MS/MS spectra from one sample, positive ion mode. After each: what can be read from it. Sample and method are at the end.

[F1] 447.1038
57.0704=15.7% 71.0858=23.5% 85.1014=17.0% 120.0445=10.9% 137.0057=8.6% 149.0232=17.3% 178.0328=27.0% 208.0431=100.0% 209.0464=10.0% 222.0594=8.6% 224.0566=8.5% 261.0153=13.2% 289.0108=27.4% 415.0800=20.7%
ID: By mass alone: 85.1014 C6H13+, 71.0858 C5H11+, 57.0704 C4H9+. Ranked ion formulas (unconfirmed): C21H23N2O5S2+ 0.11. tR 5.8 min.

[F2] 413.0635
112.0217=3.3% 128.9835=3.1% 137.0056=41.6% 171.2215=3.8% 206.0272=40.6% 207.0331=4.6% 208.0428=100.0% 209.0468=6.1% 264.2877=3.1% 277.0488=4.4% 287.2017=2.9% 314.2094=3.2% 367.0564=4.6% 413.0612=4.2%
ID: Reads as iron adduct ion (FeC12H23NO11+). Confidence 0.50. tR 6.1 min.

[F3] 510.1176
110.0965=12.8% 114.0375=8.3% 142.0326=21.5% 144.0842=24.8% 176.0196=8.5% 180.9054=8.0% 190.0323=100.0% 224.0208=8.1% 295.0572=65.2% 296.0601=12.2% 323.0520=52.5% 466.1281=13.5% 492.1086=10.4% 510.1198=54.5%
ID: Neutral losses: H2O to 492.1086, CO2 to 466.1281. By mass alone: 110.0965 C7H12N+. Ranked ion formulas (unconfirmed): C21H24N3O10S+ 0.15. tR 5.7 min.

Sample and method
Instrument: Q Exactive
Treatment: iron added
Run type: standard
Study: Cheese culture extracts 20190516
MassIVE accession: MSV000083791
